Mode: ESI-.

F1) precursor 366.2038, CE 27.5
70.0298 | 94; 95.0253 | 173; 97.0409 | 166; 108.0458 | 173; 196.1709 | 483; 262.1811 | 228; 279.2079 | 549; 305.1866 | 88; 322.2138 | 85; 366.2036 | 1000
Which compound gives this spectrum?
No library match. Ranked ion formulas (unconfirmed): C18H28N3O5-, score 0.59. The first would be C18H29N3O5 as [M-H]-. Under C18H28N3O5-: fragments: 279.2079 C16H27N2O2-, 262.1811 C16H24NO2-, 196.1709 C12H22NO-, 95.0253 C4H3N2O-. Mass differences fit CO2 to 322.2138.

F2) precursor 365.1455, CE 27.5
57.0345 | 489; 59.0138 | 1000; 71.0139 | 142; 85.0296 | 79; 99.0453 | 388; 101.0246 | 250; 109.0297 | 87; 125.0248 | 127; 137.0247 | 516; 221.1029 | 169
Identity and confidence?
Fragment formulas: 137.0247 C7H5O3-, 59.0138 C2H3O2-. Tentatively CC(C)OC1OC(COC(=O)CC(C)(O)CC(=O)O)C(O)C(O)C1O or a related isomer (C15H26O10, [M-H]-). Class: Saccharolipids.
Chance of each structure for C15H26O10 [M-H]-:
- CC(C)OC1OC(COC(=O)CC(C)(O)CC(=O)O)C(O)C(O)C1O: 25%
- CC(C)OC1OC(CO)C(OC(=O)CC(C)(O)CC(=O)O)C(O)C1O: 8%
- something else: 67%

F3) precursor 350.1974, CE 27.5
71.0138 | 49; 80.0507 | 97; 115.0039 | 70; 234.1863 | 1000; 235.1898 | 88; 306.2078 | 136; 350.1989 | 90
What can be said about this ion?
Assigned ions: 306.2078 C18H28NO3-, 234.1863 C15H24NO-, 115.0039 C4H3O4-, 80.0507 C5H6N-, 71.0138 C3H3O2-. Likely formula C19H29NO5 ([M-H]-, ion C19H28NO5-).
Chance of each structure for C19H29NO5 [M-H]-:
- CC(C)=CCCC(C)=CCCC(C)=CC(=O)NC(CC(=O)O)C(=O)O: 34%
- something else: 66%

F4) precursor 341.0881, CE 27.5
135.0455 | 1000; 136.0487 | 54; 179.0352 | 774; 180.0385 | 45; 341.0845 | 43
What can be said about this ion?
Peaks explained: 179.0352 C9H7O4-, 135.0455 C8H7O2-. [M-H]- of C15H18O9; probably Caffeic acid 3-glucoside, O=C(O)C=Cc1ccc(O)c(OC2OC(CO)C(O)C(O)C2O)c1 or a near isomer. Class: Organooxygen compounds.
Chance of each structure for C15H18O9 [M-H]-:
- Glucocaffeic acid, O=C(O)C=Cc1ccc(OC2OC(CO)C(O)C(O)C2O)c(O)c1: 10%
- Caffeic acid hexoside, O=C(C=Cc1ccc(O)c(O)c1)OC1OC(CO)C(O)C(O)C1O: 10%
- Caffeic acid 3-glucoside, O=C(O)C=Cc1ccc(O)c(OC2OC(CO)C(O)C(O)C2O)c1: 6%
- something else: 74%

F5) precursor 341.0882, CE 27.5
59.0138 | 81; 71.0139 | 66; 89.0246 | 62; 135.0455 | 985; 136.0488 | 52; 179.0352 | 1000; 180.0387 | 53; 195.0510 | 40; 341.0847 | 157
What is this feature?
Main product ions: 179.0352 C9H7O4-, 135.0455 C8H7O2-. [M-H]- of C15H18O9; probably Caffeic acid 3-glucoside, O=C(O)C=Cc1ccc(O)c(OC2OC(CO)C(O)C(O)C2O)c1 or a near isomer.
Chance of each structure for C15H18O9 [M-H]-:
- Glucocaffeic acid, O=C(O)C=Cc1ccc(OC2OC(CO)C(O)C(O)C2O)c(O)c1: 10%
- Caffeic acid hexoside, O=C(C=Cc1ccc(O)c(O)c1)OC1OC(CO)C(O)C(O)C1O: 10%
- Caffeic acid 3-glucoside, O=C(O)C=Cc1ccc(O)c(OC2OC(CO)C(O)C(O)C2O)c1: 6%
- something else: 74%

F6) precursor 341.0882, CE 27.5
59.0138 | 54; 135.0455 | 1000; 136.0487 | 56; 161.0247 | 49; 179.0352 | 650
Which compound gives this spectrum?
Fragments: 179.0352 C9H7O4-, 135.0455 C8H7O2-, 59.0138 C2H3O2-. [M-H]- of C15H18O9; probably Caffeic acid 3-glucoside, O=C(O)C=Cc1ccc(O)c(OC2OC(CO)C(O)C(O)C2O)c1 or a near isomer. Class: Organooxygen compounds.
Chance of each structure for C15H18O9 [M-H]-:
- Glucocaffeic acid, O=C(O)C=Cc1ccc(OC2OC(CO)C(O)C(O)C2O)c(O)c1: 10%
- Caffeic acid hexoside, O=C(C=Cc1ccc(O)c(O)c1)OC1OC(CO)C(O)C(O)C1O: 10%
- Caffeic acid 3-glucoside, O=C(O)C=Cc1ccc(O)c(OC2OC(CO)C(O)C(O)C2O)c1: 6%
- something else: 74%

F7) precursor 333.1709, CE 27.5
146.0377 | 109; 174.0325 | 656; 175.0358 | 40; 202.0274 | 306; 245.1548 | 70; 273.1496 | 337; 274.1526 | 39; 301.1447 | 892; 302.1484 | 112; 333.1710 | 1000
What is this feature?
Ion formula probably C19H25O5-.

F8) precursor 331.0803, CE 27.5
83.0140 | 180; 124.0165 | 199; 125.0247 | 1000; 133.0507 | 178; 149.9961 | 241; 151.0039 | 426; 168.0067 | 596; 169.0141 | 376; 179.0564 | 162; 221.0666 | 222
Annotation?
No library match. Ranked ion formulas (unconfirmed): C10H20O10P-, score 0.56. Under C10H20O10P-: fragments: 221.0666 C8H13O7-, 169.0141 C7H5O5-, 125.0247 C6H5O3-, 83.0140 C4H3O2-.

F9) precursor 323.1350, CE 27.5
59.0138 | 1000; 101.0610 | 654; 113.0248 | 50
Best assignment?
Assigned ions: 101.0610 C5H9O2-, 59.0138 C2H3O2-. Likely formula C11H20O7 ([M+CH3COO]-, ion C13H23O9-).

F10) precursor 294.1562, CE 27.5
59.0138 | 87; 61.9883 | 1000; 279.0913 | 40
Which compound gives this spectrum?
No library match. Ranked ion formulas (unconfirmed): C12H24NO7-, score 0.15. Small ions: 59.0138 C2H3O2-.

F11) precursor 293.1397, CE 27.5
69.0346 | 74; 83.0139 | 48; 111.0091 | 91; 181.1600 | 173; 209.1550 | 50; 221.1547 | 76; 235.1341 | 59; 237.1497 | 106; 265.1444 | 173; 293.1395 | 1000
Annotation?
Peaks explained: 265.1444 C15H21O4-, 237.1497 C14H21O3-, 111.0091 C5H3O3-. Likely formula C16H22O5 ([M-H]-, ion C16H21O5-).

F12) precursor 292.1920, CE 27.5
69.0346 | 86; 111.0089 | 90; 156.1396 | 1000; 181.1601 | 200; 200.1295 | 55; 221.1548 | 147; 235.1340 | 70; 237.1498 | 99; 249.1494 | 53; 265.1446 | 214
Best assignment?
Main product ions: 237.1498 C14H21O3-, 221.1548 C14H21O2-, 181.1601 C12H21O-, 156.1396 C9H18NO-. [M-H]- of C17H27NO3; best candidate, uncertain: Nonivamide, CCCCCCCCC(=O)NCc1ccc(O)c(OC)c1. Class: Phenols.
Chance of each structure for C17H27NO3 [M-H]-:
- Nonivamide, CCCCCCCCC(=O)NCc1ccc(O)c(OC)c1: 68%
- Nordihydrocapsaicin, COc1cc(CNC(=O)CCCCCC(C)C)ccc1O: 16%
- something else: 16%

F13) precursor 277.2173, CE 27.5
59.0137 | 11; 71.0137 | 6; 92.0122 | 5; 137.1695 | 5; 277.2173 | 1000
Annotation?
Fragments: 71.0137 C3H3O2-, 59.0137 C2H3O2-. Likely formula C18H30O2 ([M-H]-, ion C18H29O2-).

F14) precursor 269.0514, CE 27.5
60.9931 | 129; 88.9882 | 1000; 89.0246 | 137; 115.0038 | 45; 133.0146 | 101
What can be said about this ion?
Peaks explained: 89.0246 C3H5O3-, 88.9882 C2HO4-, 60.9931 CHO3-. Ion formula probably C8H13O10-.

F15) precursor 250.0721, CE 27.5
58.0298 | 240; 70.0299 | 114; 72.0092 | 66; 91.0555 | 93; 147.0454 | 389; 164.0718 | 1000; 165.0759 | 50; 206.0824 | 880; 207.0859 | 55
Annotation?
Fragments: 206.0824 C11H12NO3-, 164.0718 C9H10NO2-. [M-H]- of C12H13NO5, probably n-carboxyacetyl-d-phenylalanine, O=C(O)CC(=O)NC(Cc1ccccc1)C(=O)O. Class: Carboxylic acids and derivatives.
Chance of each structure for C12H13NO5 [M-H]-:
- n-carboxyacetyl-d-phenylalanine, O=C(O)CC(=O)NC(Cc1ccccc1)C(=O)O: 71%
- something else: 29%

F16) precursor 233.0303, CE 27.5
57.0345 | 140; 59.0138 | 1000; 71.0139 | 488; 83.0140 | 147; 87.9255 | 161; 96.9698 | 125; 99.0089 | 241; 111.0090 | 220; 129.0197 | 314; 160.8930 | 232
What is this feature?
Main product ions: 129.0197 C5H5O4-, 111.0090 C5H3O3-, 99.0089 C4H3O3-, 83.0140 C4H3O2-, 71.0139 C3H3O2-, 59.0138 C2H3O2-. Likely formula C8H10O8 ([M-H]-, ion C8H9O8-).

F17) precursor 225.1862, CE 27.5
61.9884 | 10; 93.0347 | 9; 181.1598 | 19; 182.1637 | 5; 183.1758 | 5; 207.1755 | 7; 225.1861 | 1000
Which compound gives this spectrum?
Fragment formulas: 207.1755 C14H23O-, 183.1758 C12H23O-, 181.1598 C12H21O-, 93.0347 C6H5O-. Ion formula probably C14H25O2-.

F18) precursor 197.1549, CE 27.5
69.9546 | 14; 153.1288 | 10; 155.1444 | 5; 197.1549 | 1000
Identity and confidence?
Main product ions: 155.1444 C10H19O-, 153.1288 C10H17O-. The ion is C12H21O2-.

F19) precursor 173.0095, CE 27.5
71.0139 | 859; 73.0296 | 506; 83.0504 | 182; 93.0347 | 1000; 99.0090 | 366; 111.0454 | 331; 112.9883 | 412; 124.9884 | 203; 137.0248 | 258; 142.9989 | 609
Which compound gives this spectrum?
Fragments: 142.9989 C5H3O5-, 71.0139 C3H3O2-. The ion is C6H5O6-.

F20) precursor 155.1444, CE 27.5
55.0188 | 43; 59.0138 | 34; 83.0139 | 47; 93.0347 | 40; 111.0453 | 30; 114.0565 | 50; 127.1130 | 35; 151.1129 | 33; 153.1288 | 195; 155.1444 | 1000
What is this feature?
Fragments: 127.1130 C8H15O-, 55.0188 C3H3O-. Likely formula C10H20O ([M-H]-, ion C10H19O-).

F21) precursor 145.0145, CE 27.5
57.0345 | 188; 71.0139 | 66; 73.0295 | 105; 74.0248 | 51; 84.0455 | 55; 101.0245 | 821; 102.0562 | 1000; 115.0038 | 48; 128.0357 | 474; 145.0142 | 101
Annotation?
Main product ions: 101.0245 C4H5O3-, 73.0295 C3H5O2-, 57.0345 C3H5O-. The ion is C5H5O5-. Much of the strong signal is not assigned to this ion.

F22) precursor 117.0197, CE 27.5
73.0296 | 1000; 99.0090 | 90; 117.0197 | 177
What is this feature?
Fragments: 99.0090 C4H3O3-, 73.0296 C3H5O2-. [M-H]- of C4H6O4, probably Succinic acid, O=C(O)CCC(=O)O.
Chance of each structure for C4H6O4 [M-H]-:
- Succinic acid, O=C(O)CCC(=O)O: 73%
- something else: 27%

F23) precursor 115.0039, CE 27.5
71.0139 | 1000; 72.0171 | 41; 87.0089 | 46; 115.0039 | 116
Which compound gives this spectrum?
Main product ions: 87.0089 C3H3O3-, 71.0139 C3H3O2-. [M-H]- of C4H4O4; best candidate, uncertain: Fumaric acid, O=C(O)C=CC(=O)O.
Chance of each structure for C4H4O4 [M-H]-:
- Fumaric acid, O=C(O)C=CC(=O)O: 64%
- 2-formyl-3-hydroxyprop-2-enoic acid, O=CC(=CO)C(=O)O: 3%
- O=CC=C(O)C(=O)O (in silico): 3%
- something else: 30%

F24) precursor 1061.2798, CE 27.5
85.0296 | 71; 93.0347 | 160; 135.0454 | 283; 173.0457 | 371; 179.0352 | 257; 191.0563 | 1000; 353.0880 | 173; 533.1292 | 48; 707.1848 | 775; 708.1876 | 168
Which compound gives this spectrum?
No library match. Formula: undetermined. Small ions: 93.0347 C6H5O-, 85.0296 C4H5O2-. Commonly read as 93.0347 (phenolate), though other structures fit.

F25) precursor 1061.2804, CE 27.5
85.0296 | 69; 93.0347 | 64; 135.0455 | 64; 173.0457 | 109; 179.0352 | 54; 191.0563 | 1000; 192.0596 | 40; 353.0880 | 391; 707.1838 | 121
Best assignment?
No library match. Formula: undetermined. Small ions: 93.0347 C6H5O-, 85.0296 C4H5O2-.

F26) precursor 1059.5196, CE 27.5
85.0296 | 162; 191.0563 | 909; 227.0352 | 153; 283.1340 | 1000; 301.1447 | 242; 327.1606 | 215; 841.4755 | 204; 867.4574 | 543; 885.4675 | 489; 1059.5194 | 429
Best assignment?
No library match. Formula: undetermined. Small ions: 85.0296 C4H5O2-.

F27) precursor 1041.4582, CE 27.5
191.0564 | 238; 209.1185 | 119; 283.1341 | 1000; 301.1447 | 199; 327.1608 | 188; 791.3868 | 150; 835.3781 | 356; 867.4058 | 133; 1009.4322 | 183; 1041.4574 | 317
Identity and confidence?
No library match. Formula: undetermined. Mass differences fit CH4O to 1009.4322.

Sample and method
Species named by the depositors: Houttuynia cordata
Mass spectrometer: Q Exactive
Data set: Reference metabolome of Houttuynia cordata, several tissues, redundant spectra removed
